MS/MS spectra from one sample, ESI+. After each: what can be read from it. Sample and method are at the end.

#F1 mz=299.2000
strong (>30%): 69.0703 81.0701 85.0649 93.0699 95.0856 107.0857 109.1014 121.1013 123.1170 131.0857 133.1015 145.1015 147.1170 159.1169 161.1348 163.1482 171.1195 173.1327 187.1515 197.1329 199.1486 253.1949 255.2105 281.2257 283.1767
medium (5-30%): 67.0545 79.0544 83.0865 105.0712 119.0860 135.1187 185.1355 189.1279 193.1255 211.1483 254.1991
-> Mass differences fit CO2 to 255.2105, CH2O2 to 253.1949. Ranked ion formulas (unconfirmed): C20H27O2+, score 0.79. Under C20H27O2+: main product ions: 255.2105 C19H27+, 253.1949 C19H25+, 211.1483 C16H19+, 199.1486 C15H19+, 197.1329 C15H17+, 189.1279 C13H17O+, 173.1327 C13H17+, 163.1482 C12H19+, 159.1169 C12H15+, 147.1170 C11H15+, 145.1015 C11H13+, 133.1015 C10H13+, 131.0857 C10H11+, 123.1170 C9H15+, 121.1013 C9H13+, 119.0860 C9H11+, 109.1014 C8H13+, 107.0857 C8H11+, 95.0856 C7H11+, 93.0699 C7H9+, 85.0649 C5H9O+, 83.0865 C6H11+, 81.0701 C6H9+, 79.0544 C6H7+, 69.0703 C5H9+, 67.0545 C5H7+. RT 4.3 min.

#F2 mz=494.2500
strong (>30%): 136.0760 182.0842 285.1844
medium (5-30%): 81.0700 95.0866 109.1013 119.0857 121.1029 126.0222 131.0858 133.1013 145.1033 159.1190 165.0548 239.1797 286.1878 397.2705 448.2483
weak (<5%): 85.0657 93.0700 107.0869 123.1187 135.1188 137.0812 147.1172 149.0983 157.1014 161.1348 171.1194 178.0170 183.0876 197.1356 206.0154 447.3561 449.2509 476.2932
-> Likely formula C29H35NO6 ([M+H]+, ion C29H36NO6+). RT 4.4 min.
Peak formulas, by exact mass: 81.0700: C6H9+; 95.0866: C7H11+; 109.1013: C8H13+; 119.0857: C9H11+; 131.0858: C10H11+; 133.1013: C10H13+; 136.0760: C8H10NO+; 147.1172: C11H15+; 157.1014: C12H13+; 165.0548: C9H9O3+; 239.1797: C18H23+; 285.1844: C19H25O2+; 448.2483: C28H34NO4+

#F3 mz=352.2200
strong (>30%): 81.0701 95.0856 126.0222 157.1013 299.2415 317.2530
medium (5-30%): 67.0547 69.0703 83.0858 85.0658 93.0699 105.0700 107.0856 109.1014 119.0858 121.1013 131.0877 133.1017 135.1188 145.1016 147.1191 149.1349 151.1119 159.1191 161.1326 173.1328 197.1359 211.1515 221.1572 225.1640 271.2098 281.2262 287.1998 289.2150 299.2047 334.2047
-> Tentative composition C20H31O5+. The selected precursor is its M+1 isotope peak. RT 4.2 min.

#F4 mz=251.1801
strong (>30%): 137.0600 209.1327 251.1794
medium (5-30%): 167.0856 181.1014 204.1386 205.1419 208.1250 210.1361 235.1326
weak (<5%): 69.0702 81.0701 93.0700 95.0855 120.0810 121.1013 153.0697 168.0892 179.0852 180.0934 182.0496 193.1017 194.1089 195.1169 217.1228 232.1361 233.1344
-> Tentative composition C19H23+. May be an in-source fragment. RT 3.6 min.
Peak formulas, by exact mass: 81.0701: C6H9+; 167.0856: C13H11+; 181.1014: C14H13+; 209.1327: C16H17+; 251.1794: C19H23+ (precursor)

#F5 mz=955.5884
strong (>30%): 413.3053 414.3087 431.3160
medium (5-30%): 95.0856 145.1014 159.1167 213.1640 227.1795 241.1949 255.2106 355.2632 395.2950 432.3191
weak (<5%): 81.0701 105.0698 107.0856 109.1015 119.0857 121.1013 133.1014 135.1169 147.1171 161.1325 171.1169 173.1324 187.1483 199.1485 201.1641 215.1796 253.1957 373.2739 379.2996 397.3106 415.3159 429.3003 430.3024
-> By mass alone: 159.1167 C12H15+, 145.1014 C11H13+, 95.0856 C7H11+. RT 4.0 min.

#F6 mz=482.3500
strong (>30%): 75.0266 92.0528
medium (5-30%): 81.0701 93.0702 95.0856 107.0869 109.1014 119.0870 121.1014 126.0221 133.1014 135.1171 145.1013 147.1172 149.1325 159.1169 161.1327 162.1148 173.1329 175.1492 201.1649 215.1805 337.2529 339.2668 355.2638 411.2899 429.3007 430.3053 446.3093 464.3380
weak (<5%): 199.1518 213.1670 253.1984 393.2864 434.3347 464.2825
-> By mass alone: 173.1329 C13H17+, 161.1327 C12H17+, 159.1169 C12H15+, 149.1325 C11H17+, 147.1172 C11H15+, 145.1013 C11H13+, 135.1171 C10H15+, 133.1014 C10H13+, 121.1014 C9H13+, 109.1014 C8H13+, 95.0856 C7H11+, 93.0702 C7H9+, 81.0701 C6H9+. Ranked ion formulas (unconfirmed): C24H52NO6S+, score 0.22. RT 4.3 min.

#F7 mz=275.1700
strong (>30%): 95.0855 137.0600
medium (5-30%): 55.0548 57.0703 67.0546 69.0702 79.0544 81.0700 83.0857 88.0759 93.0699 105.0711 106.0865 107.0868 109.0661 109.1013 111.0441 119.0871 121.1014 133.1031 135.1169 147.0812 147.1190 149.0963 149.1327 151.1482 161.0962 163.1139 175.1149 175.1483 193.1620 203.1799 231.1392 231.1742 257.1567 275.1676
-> By mass alone: 106.0865 C4H12NO2+, 88.0759 C4H10NO+, 69.0702 C5H9+, 67.0546 C5H7+, 57.0703 C4H9+, 55.0548 C4H7+. RT 4.5 min.

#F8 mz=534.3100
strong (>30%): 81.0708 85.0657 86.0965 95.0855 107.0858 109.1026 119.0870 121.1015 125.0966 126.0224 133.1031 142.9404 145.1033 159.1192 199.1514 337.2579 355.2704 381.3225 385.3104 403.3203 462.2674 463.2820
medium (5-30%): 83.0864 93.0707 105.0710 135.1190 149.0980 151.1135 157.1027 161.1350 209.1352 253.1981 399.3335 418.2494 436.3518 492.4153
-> By mass alone: 121.1015 C9H13+, 107.0858 C8H11+, 105.0710 C8H9+, 95.0855 C7H11+, 93.0707 C7H9+, 86.0965 C5H12N+, 85.0657 C5H9O+, 83.0864 C6H11+, 81.0708 C6H9+. Possible markers: 86.0965 (leucine or isoleucine immonium). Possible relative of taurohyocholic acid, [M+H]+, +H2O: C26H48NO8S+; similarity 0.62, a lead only. RT 3.8 min.

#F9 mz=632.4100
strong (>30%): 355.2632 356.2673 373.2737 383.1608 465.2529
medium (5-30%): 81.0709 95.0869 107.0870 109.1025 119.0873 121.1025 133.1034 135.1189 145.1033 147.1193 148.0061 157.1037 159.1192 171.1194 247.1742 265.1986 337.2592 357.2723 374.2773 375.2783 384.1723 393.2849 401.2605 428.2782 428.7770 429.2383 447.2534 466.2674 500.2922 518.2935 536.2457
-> By mass alone: 81.0709 C6H9+. RT 4.4 min.

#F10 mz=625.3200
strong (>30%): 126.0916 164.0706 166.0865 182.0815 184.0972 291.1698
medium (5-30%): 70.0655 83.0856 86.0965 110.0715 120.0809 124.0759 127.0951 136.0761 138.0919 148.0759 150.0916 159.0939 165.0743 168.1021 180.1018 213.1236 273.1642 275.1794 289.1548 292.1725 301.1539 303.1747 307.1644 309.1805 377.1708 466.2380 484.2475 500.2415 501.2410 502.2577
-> Tentative composition C33H45N4O8+. RT 3.6 min.
Peak formulas, by exact mass: 70.0655: C4H8N+; 83.0856: C6H11+; 86.0965: C5H12N+; 110.0715: C5H8N3+; 120.0809: C8H10N+; 124.0759: C7H10NO+; 126.0916: C7H12NO+; 136.0761: C8H10NO+; 138.0919: C8H12NO+; 148.0759: C9H10NO+; 150.0916: C9H12NO+; 164.0706: C9H10NO2+; 166.0865: C9H12NO2+; 168.1021: C9H14NO2+; 180.1018: C10H14NO2+; 182.0815: C9H12NO3+; 184.0972: C9H14NO3+; 213.1236: C10H17N2O3+; 273.1642: C21H21+; 275.1794: C21H23+; 289.1548: C16H21N2O3+; 291.1698: C16H23N2O3+; 301.1539: C17H21N2O3+; 303.1747: C22H23O+; 307.1644: C16H23N2O4+; 309.1805: C16H25N2O4+; 377.1708: C19H25N2O6+; 466.2380: C31H32NO3+; 501.2410: C30H33N2O5+

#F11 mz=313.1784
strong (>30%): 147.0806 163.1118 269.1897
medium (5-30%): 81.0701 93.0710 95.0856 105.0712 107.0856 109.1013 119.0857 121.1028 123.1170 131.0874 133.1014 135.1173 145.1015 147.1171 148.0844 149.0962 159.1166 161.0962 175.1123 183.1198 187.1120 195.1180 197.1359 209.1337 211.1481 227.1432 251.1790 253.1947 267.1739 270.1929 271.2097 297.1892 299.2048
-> Tentative composition C20H25O3+. This ion alone may not settle the call. RT 4.3 min.
Peak formulas, by exact mass: 81.0701: C6H9+; 93.0710: C7H9+; 95.0856: C7H11+; 107.0856: C8H11+; 109.1013: C8H13+; 119.0857: C9H11+; 123.1170: C9H15+; 133.1014: C10H13+; 135.1173: C10H15+; 145.1015: C11H13+; 147.0806: C10H11O+; 147.1171: C11H15+; 149.0962: C10H13O+; 159.1166: C12H15+; 161.0962: C11H13O+; 163.1118: C11H15O+; 175.1123: C12H15O+; 187.1120: C13H15O+; 195.1180: C15H15+; 209.1337: C16H17+; 211.1481: C16H19+; 227.1432: C16H19O+; 251.1790: C19H23+; 267.1739: C19H23O+; 269.1897: C19H25O+

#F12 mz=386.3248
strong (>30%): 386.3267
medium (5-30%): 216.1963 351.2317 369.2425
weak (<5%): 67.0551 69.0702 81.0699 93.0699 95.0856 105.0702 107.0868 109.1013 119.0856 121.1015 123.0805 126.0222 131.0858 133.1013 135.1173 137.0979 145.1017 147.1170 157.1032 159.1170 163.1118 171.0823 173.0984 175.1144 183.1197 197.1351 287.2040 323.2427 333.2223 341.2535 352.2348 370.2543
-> Tentative composition C22H44NO4+. RT 3.7 min.

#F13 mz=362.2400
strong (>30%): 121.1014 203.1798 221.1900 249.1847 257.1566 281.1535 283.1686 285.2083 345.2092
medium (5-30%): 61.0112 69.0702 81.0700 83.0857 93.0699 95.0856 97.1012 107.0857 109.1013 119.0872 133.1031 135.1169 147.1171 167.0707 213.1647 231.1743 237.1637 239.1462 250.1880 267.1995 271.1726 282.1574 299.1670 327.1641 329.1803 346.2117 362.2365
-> By mass alone: 147.1171 C11H15+, 135.1169 C10H15+, 121.1014 C9H13+, 109.1013 C8H13+, 107.0857 C8H11+, 97.1012 C7H13+, 95.0856 C7H11+, 93.0699 C7H9+, 83.0857 C6H11+, 81.0700 C6H9+, 69.0702 C5H9+. RT 3.9 min.

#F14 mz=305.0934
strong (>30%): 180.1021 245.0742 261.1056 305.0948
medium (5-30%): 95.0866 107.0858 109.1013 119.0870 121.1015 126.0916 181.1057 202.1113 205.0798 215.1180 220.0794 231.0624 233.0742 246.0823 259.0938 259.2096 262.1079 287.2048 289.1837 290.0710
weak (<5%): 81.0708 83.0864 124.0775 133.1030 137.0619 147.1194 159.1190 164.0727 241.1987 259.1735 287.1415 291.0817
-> Mass differences fit C2H4O2 to 245.0742. By mass alone: 121.1015 C9H13+, 109.1013 C8H13+, 107.0858 C8H11+, 95.0866 C7H11+, 83.0864 C6H11+, 81.0708 C6H9+. RT 3.8 min.

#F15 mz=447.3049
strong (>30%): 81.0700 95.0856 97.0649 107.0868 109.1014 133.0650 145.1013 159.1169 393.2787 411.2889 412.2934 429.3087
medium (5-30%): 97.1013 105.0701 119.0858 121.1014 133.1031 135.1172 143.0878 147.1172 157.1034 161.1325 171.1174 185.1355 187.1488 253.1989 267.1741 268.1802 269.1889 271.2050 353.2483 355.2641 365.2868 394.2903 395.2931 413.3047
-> By mass alone: 171.1174 C13H15+, 161.1325 C12H17+, 159.1169 C12H15+, 147.1172 C11H15+, 145.1013 C11H13+, 135.1172 C10H15+, 121.1014 C9H13+, 119.0858 C9H11+, 109.1014 C8H13+, 107.0868 C8H11+, 105.0701 C8H9+, 97.1013 C7H13+, 95.0856 C7H11+, 81.0700 C6H9+. RT 4.3 min.

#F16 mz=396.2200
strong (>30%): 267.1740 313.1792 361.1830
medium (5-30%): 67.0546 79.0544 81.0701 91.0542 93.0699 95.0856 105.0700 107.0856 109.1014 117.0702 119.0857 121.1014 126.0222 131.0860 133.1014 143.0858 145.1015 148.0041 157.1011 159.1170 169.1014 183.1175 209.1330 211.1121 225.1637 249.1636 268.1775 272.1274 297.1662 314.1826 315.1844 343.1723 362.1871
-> Tentative composition C21H34NO4S+. RT 4.1 min.
Peak formulas, by exact mass: 67.0546: C5H7+; 79.0544: C6H7+; 81.0701: C6H9+; 91.0542: C7H7+; 93.0699: C7H9+; 95.0856: C7H11+; 105.0700: C8H9+; 107.0856: C8H11+; 109.1014: C8H13+; 117.0702: C9H9+; 119.0857: C9H11+; 121.1014: C9H13+; 131.0860: C10H11+; 133.1014: C10H13+; 143.0858: C11H11+; 145.1015: C11H13+; 157.1011: C12H13+; 159.1170: C12H15+; 169.1014: C13H13+; 183.1175: C14H15+; 209.1330: C16H17+; 211.1121: C15H15O+; 225.1637: C17H21+; 249.1636: C19H21+; 267.1740: C19H23O+; 297.1662: C20H25S+; 313.1792: C20H25O3+; 343.1723: C21H27O2S+; 361.1830: C21H29O3S+

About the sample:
Organism or sample type: Mus musculus
MS platform: Q Exactive
Preparation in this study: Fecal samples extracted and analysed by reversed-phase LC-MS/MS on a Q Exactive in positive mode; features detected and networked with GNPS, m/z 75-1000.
Genotype: Ldlr knockout
Time: age 10.5 weeks
Method: RPLC positive mode Q Exactive
Medium: high-fat diet
Health: healthy
Treatment: air (control)
Material: feces
Project: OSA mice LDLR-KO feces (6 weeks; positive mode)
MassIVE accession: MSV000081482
